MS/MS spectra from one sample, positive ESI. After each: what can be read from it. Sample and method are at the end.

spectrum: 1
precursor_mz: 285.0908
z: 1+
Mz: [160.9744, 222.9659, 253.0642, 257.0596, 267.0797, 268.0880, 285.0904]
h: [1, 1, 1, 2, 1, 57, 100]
Tentative formulas, best first: C20H13O2+ (score 0.89, explains 86%); C12H17N2O4S+ (score 0.08, explains 86%). Top candidate: [M+H]+ of C20H12O2. tR 8.8 min.

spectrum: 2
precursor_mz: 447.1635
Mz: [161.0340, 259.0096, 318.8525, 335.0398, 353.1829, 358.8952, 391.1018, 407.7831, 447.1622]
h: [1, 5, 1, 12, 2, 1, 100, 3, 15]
Precursor loses C4H8 to 391.1018. Tentative formulas, best first: C22H24N4NaO5+ (score 0.10, explains 76%). tR 8.8 min.

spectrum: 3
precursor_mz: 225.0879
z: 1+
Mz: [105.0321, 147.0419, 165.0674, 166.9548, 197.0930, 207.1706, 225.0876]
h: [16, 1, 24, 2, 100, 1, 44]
Precursor loses CO to 197.0930, C2H4O2 to 165.0674. Tentative formulas, best first: C10H13N2O4+ (score 0.11, explains 45%). tR 9.0 min.

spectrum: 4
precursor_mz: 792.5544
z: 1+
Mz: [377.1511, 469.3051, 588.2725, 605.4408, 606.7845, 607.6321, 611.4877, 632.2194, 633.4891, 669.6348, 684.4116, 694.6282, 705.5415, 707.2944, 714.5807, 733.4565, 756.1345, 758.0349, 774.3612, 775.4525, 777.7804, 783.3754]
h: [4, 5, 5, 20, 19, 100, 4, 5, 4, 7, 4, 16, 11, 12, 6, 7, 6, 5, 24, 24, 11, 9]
Best ion formula, uncertain: C45H79NO8P+. Some main peaks are unassigned, so the spectrum may be mixed. tR 9.0 min.

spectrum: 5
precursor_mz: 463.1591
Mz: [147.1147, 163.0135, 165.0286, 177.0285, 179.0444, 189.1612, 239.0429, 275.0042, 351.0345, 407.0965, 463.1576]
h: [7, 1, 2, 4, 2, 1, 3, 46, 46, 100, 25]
Precursor loses C4H8 to 407.0965. Tentative formulas, best first: C22H24N4NaO6+ (score 0.10, explains 100%). tR 9.1 min.

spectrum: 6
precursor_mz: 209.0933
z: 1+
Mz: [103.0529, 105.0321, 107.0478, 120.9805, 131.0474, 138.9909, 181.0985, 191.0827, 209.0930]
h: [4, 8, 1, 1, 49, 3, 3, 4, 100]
Precursor loses C6H6 to 131.0474. Tentative formulas, best first: C13H14NaO+ (score 0.11, explains 56%). tR 9.3 min.

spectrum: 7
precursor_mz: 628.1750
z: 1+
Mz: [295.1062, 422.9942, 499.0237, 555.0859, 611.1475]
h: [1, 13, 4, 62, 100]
Precursor loses NH3 to 611.1475. Tentative formulas, best first: C29H30N3O13+ (score 0.22, explains 100%); C33H30N3O8S+ (score 0.15, explains 100%). tR 9.3 min.

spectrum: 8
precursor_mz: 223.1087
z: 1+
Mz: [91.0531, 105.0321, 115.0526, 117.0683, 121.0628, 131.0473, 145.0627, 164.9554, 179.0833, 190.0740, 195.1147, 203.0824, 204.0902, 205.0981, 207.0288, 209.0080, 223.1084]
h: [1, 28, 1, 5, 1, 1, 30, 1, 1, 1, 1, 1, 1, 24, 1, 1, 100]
Precursor loses H2O to 205.0981, C6H6 to 145.0627. tR 9.6 min.

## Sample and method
Source: Homo sapiens
Acquired on: LTQ Orbitrap Velos
Study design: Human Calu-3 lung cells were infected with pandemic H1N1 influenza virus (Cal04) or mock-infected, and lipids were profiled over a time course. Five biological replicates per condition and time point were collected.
Method: lipidomics LC-MS/MS, positive mode, C18 column, LTQ Orbitrap Velos
Material: cultured lung cells, lipid extract
Extract: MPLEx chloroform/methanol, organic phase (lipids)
Treatment: mock infection
Strain: Calu-3
Time: 12 h
Title: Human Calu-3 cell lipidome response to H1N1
